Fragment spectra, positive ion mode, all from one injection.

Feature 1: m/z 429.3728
163.112: 45 C11H15O+,
164.083: 54 C10H12O2+•,
165.091: 383 C10H13O2+,
166.094: 55,
177.091: 33 C11H13O2+,
191.106: 39 C12H15O2+,
205.123: 68 C13H17O2+,
219.135: 37,
427.306: 49,
429.373: 999 C29H49O2+ (precursor)
Annotation: Best ion formula, uncertain: C29H49O2+. Elutes at 9.7 min.
Chance of each structure for C29H48O2 [M+H]+: C=C(C)CCCC(C)CCCC(C)CCCC1(C)CCc2c(C)c(O)c(C)c(C)c2O1, p=0.24 | not listed, p=0.76

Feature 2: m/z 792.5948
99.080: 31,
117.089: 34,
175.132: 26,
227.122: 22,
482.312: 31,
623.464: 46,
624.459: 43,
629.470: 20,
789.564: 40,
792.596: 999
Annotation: Ion formula C44H83NNaO9+; adduct and structure open. This ion alone may not settle the call. Elutes at 9.7 min.

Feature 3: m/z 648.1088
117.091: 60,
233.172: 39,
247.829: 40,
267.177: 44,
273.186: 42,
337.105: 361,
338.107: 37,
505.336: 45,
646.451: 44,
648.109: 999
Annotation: Fragments with one fitting formula: 117.091 C6H13O2+. Elutes at 9.7 min.

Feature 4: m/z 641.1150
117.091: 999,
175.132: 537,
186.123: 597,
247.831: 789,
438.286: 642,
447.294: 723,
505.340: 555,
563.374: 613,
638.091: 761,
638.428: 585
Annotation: Best ion formula, uncertain: C30H25O16+. This scan alone may not settle the call. Some main peaks are unassigned, so the spectrum may be mixed. Elutes at 9.8 min.

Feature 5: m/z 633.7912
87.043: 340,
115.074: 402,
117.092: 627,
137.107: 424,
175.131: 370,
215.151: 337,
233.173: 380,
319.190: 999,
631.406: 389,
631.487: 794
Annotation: Fragments with one fitting formula: 137.107 C8H13N2+, 117.092 C6H13O2+, 87.043 C4H7O2+. Elutes at 9.8 min.

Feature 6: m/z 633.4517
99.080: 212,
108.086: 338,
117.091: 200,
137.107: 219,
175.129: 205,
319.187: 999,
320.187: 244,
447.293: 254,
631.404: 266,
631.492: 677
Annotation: Fragments with one fitting formula: 137.107 C8H13N2+. Elutes at 9.8 min.

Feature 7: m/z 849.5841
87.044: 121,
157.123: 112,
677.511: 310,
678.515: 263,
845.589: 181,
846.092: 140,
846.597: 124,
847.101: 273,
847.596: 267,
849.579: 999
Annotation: Fragments with one fitting formula: 157.123 C9H17O2+, 87.044 C4H7O2+. Elutes at 9.8 min.

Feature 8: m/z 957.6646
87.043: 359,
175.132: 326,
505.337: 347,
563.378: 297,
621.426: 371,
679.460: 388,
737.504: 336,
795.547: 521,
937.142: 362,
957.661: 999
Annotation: Fragments with one fitting formula: 87.043 C4H7O2+. Elutes at 9.9 min.

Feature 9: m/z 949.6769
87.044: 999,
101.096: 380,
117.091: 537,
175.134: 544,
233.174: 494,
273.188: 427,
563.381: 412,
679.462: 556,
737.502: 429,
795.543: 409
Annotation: Fragments with one fitting formula: 117.091 C6H13O2+, 101.096 C6H13O+, 87.044 C4H7O2+. Elutes at 9.9 min.

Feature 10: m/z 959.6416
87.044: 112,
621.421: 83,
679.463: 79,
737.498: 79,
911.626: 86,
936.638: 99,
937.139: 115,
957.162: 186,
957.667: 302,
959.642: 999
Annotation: Fragments with one fitting formula: 87.044 C4H7O2+. Elutes at 9.9 min.

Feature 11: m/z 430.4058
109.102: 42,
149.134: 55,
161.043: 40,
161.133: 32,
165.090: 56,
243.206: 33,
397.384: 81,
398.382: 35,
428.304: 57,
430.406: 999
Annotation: Best ion formula, uncertain: C29H52NO+. This scan alone may not settle the call. Elutes at 9.9 min.

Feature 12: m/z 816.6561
280.267: 233,
298.272: 166 C18H36NO2+,
636.593: 504 C40H78NO4+,
637.595: 161,
651.495: 259,
654.600: 999 C40H80NO5+,
655.607: 372,
813.585: 215,
814.537: 561,
815.038: 541
Annotation: C46H90NO10+; most likely C46H89NO10 as [M+H]+. No structure assigned. This scan alone may not settle the call. Elutes at 9.9 min.

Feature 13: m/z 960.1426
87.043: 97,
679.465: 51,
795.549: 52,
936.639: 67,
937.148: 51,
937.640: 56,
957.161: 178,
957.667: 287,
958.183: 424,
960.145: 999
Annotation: Fragments with one fitting formula: 87.043 C4H7O2+. Elutes at 9.9 min.

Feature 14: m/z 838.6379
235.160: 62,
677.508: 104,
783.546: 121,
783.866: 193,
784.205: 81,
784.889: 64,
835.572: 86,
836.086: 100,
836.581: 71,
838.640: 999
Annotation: Best ion formula, uncertain: C46H89NNaO10+. This ion alone may not settle the call. Elutes at 9.9 min.

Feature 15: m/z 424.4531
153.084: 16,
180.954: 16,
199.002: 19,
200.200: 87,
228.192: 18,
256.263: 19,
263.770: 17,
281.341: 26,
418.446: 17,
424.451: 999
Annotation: Best ion formula, uncertain: C28H58NO+. This scan alone may not settle the call. Elutes at 9.9 min.

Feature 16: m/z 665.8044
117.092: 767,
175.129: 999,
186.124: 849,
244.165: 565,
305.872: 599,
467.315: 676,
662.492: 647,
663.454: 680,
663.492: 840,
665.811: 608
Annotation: Reads as inorganic or metal-containing ion. This scan alone may not settle the call. Elutes at 9.9 min.

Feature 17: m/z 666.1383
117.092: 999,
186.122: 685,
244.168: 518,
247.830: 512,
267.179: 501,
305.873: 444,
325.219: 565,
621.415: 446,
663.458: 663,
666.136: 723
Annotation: Reads as inorganic or metal-containing ion. This scan alone may not settle the call. Elutes at 10.0 min.

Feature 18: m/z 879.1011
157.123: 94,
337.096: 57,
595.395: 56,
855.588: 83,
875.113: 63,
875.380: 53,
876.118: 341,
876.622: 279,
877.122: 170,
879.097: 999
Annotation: Fragments with one fitting formula: 157.123 C9H17O2+. Elutes at 10.0 min.

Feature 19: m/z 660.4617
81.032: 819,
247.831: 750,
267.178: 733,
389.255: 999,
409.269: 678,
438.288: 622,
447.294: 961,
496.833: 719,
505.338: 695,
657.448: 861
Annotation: No confident match or formula. Elutes at 10.0 min.

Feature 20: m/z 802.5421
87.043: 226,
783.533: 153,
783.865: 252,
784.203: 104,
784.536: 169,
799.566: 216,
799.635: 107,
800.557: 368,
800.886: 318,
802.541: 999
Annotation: Fragments with one fitting formula: 87.043 C4H7O2+. Elutes at 10.1 min.

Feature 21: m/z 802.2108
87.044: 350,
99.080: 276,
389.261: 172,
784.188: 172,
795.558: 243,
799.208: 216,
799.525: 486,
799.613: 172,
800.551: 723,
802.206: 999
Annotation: Fragments with one fitting formula: 87.044 C4H7O2+. Elutes at 10.1 min.

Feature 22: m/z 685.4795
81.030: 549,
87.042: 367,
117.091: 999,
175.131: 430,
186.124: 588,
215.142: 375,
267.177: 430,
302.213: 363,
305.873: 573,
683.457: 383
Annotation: Fragments with one fitting formula: 117.091 C6H13O2+. Elutes at 10.2 min.

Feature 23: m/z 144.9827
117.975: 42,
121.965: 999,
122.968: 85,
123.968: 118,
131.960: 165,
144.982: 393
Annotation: Reads as inorganic or metal-containing ion. Elutes at 10.2 min.

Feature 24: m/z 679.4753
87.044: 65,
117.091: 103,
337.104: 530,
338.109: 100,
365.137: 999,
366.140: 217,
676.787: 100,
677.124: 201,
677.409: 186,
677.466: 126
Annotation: Fragments with one fitting formula: 117.091 C6H13O2+, 87.044 C4H7O2+. Elutes at 10.2 min.

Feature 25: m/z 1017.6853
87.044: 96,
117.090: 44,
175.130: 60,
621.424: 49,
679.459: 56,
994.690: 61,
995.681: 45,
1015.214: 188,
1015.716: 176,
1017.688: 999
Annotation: Fragments with one fitting formula: 87.044 C4H7O2+. Elutes at 10.2 min.

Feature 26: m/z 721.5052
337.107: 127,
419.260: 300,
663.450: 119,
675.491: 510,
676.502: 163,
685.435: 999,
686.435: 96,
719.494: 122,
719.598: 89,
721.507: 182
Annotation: Best ion formula, uncertain: C44H70N2O4P+. This ion alone may not settle the call. Elutes at 10.2 min.

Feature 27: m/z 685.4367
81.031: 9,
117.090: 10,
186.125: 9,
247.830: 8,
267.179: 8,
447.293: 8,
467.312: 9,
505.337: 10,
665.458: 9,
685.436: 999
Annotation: Best ion formula, uncertain: C42H63NaO4P+. This ion alone may not settle the call. Elutes at 10.3 min.

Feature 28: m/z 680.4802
383.141: 185 C22H24O4P+,
439.205: 325 C26H32O4P+,
495.266: 550 C30H40O4P+,
496.269: 204,
551.327: 388 C34H48O4P+,
552.331: 171,
607.390: 311 C38H56O4P+ (loss of C4H11N),
608.395: 157 C38H57O4P+•,
663.454: 999 C42H64O4P+ (loss of NH3),
664.456: 446
Annotation: Likely Tris(2,4-di-tert-butylphenyl)phosphate, CC(C)(C)c1ccc(OP(=O)(Oc2ccc(C(C)(C)C)cc2C(C)(C)C)Oc2ccc(C(C)(C)C)cc2C(C)(C)C)c(C(C)(C)C)c1 (C42H63O4P, [M+NH4]+). Elutes at 10.3 min.
Chance of each structure for C42H63O4P [M+NH4]+: Tris(2,4-di-tert-butylphenyl)phosphate, CC(C)(C)c1ccc(OP(=O)(Oc2ccc(C(C)(C)C)cc2C(C)(C)C)Oc2ccc(C(C)(C)C)cc2C(C)(C)C)c(C(C)(C)C)c1, p=0.81 | not listed, p=0.19

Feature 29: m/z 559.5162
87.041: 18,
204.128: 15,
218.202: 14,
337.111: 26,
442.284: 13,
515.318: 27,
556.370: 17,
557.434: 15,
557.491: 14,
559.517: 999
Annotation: Ion formula C34H68N2NaO2+; adduct and structure open. This ion alone may not settle the call. Elutes at 10.4 min.

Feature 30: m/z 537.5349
281.293: 88 C18H37N2+,
282.280: 999 C18H36NO+,
283.282: 266,
284.290: 34,
299.304: 210 C18H39N2O+,
300.305: 42,
535.572: 32,
537.534: 633 C34H69N2O2+ (precursor)
Annotation: [M+H]+ of C34H68N2O2; a weak lead is N-[2-(hexadecanoylamino)ethyl]hexadecanamide, CCCCCCCCCCCCCCCC(=O)NCCNC(=O)CCCCCCCCCCCCCCC or something close to it. Class: Fatty Acyls. Elutes at 10.4 min.
Chance of each structure for C34H68N2O2 [M+H]+: N-[2-(hexadecanoylamino)ethyl]hexadecanamide, CCCCCCCCCCCCCCCC(=O)NCCNC(=O)CCCCCCCCCCCCCCC, p=0.65 | not listed, p=0.35

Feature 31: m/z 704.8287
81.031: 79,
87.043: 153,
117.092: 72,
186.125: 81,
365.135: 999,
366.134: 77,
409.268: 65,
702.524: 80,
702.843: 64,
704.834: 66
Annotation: Fragments with one fitting formula: 117.092 C6H13O2+, 87.043 C4H7O2+. Elutes at 10.4 min.

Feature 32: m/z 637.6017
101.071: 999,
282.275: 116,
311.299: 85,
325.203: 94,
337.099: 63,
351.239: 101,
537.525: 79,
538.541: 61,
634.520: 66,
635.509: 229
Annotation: Reads as inorganic or metal-containing ion. This scan alone may not settle the call. Elutes at 10.5 min.

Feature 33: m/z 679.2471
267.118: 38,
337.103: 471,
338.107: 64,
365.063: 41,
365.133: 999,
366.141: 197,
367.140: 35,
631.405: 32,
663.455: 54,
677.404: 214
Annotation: Best ion formula, uncertain: C35H35N8O5S+. This scan alone may not settle the call. Elutes at 10.5 min.
Chance of each structure for C35H34N8O5S [M+H]+: [C-]#[N+]C(=Cc1cc2c(s1)-c1ccc(N(C)CCOC(=O)NCc3ccc(COc4nc(N)nc5nc[nH]c45)cc3)cc1C2(C)C)C(=O)OC, p=0.13 | COC(=O)C(C#N)=Cc1cc2c(s1)-c1ccc(N(C)CCOC(=O)NCc3ccc(COc4nc(N)nc5nc[nH]c45)cc3)cc1C2(C)C, p=0.06 | not listed, p=0.81

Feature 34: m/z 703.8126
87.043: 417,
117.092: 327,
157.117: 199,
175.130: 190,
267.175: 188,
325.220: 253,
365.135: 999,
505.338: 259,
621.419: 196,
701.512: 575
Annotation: Fragments with one fitting formula: 117.092 C6H13O2+, 87.043 C4H7O2+. Elutes at 10.5 min.

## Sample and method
Sample origin: Homo sapiens
MS platform: maXis
Material: feces
Data set: Danone fermentation study
Repository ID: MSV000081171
